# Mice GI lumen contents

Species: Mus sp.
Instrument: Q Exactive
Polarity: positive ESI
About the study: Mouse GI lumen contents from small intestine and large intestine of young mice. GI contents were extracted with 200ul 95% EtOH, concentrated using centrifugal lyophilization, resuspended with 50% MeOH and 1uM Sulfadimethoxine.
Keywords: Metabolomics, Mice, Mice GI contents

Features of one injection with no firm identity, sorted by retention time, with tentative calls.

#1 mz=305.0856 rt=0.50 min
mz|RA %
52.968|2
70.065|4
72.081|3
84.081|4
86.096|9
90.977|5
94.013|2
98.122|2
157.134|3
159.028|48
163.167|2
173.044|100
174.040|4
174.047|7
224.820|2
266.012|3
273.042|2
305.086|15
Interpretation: C11H14N4NaO5+; most likely C11H14N4O5 as [M+Na]+. No structure assigned. (p = 0.85).
Structure candidates for C11H14N4O5 [M+Na]+, most likely first: 1-Methylinosine, Cn1cnc2c(ncn2C2OC(CO)C(O)C2O)c1=O 0.11 | 6-O-methylinosine, COc1ncnc2c1ncn2C1OC(CO)C(O)C1O 0.05 | not listed 0.84

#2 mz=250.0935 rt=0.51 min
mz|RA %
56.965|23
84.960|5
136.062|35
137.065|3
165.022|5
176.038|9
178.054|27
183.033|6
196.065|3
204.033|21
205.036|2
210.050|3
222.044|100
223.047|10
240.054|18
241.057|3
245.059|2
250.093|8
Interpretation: Ion formula probably C10H12N5O3+. This ion alone may not settle the call. Much of the strong signal is not assigned to this ion.

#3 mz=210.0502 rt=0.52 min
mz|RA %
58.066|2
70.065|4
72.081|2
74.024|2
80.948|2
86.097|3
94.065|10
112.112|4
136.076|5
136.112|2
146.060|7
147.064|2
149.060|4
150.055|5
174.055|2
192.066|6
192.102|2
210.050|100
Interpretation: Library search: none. No formula scored well. By mass alone: 74.024 C2H4NO2+, 58.066 C3H8N+.

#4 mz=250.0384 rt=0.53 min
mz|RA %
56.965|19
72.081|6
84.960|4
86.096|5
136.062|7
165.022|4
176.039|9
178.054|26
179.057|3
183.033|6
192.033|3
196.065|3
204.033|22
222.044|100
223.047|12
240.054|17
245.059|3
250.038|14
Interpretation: Reads as calcium adduct ion (CaC10H12NO4+). (p = 0.67)

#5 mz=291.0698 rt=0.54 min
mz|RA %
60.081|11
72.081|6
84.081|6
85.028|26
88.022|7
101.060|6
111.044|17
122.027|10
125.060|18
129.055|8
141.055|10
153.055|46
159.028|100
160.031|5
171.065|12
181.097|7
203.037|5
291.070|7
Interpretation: Tentatively Inosine, O=c1nc[nH]c2c1ncn2C1OC(CO)C(O)C1O (C10H12N4O5, [M+Na]+). (p = 0.61).
Structure candidates for C10H12N4O5 [M+Na]+, most likely first: Inosine, O=c1nc[nH]c2c1ncn2C1OC(CO)C(O)C1O 0.61 | Allopurinol riboside, OCC1OC(n2ncc3c(O)ncnc32)C(O)C1O 0.10 | not listed 0.29

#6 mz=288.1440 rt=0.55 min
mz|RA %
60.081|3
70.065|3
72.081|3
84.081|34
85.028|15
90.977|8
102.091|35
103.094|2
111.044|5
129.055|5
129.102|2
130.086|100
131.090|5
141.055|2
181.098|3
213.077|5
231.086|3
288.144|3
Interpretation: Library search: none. Formula candidates: C13H22NO6+, score 0.73. By mass alone: 130.086 C6H12NO2+, 129.055 C6H9O3+, 111.044 C6H7O2+, 102.091 C5H12NO+, 85.028 C4H5O2+, 84.081 C5H10N+.

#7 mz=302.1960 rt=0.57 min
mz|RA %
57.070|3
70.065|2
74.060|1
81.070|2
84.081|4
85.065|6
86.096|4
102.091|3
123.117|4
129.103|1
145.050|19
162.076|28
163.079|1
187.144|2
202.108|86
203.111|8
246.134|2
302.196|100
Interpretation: Likely CC1(C)CC(O)CC(C)(C)N1CCOC(=O)CCC(=O)O (C15H27NO5, [M+H]+). (p = 0.73).
Structure candidates for C15H27NO5 [M+H]+, most likely first: CC1(C)CC(O)CC(C)(C)N1CCOC(=O)CCC(=O)O 0.73 | not listed 0.27

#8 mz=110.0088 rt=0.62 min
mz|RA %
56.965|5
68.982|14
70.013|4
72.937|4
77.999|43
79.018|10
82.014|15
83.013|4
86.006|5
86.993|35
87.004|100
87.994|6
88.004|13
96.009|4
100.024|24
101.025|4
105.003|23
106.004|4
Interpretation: Reads as magnesium adduct ion (MgC3H4NO2+). (p = 0.96)

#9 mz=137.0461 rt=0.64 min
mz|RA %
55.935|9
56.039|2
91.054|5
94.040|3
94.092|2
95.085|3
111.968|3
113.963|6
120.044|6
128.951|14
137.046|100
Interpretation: Ion formula probably C5H5N4O+. This spectrum alone may not be enough to confirm it.

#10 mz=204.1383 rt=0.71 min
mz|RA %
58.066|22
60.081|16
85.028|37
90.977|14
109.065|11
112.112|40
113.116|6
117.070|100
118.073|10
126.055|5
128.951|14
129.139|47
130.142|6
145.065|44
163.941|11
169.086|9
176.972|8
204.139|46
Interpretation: Ion formula probably C13H18NO+. (p = 0.77).
Structure candidates for C13H18NO [M]+, most likely first: C[N+](C)(C)CC(=O)C=Cc1ccccc1 (in silico) 0.11 | C[N+](C)(C)C1CCc2ccccc2C1=O (in silico) 0.05 | not listed 0.84

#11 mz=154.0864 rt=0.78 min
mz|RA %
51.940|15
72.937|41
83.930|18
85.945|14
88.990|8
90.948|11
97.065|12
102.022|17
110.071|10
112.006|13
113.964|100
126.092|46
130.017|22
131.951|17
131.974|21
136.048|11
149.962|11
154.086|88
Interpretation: Ion formula probably C8H12NO2+. This ion alone may not settle the call. Much of the strong signal is not assigned to this ion.

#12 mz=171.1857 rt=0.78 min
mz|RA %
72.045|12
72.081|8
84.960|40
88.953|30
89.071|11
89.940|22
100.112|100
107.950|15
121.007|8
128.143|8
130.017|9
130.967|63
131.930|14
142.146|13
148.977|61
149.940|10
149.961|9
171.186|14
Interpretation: Ion formula probably C10H23N2+. Much of the strong signal is not assigned to this ion.

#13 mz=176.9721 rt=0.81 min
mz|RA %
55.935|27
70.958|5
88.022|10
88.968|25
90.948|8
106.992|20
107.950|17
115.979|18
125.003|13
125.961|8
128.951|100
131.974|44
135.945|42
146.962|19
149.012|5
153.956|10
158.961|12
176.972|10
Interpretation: Likely inorganic or metal-containing ion. (p = 0.80)

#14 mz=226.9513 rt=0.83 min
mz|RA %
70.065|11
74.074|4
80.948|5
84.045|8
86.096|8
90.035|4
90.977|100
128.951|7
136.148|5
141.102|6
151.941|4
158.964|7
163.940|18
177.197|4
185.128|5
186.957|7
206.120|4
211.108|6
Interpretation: Likely inorganic or metal-containing ion. (p = 0.80)

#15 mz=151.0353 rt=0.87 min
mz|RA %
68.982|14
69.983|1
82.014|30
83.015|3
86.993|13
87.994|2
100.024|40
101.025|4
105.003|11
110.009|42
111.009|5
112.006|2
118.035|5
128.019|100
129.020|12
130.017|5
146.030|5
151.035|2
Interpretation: Reads as magnesium adduct ion (MgC5H7N2O2+). (p = 0.79)
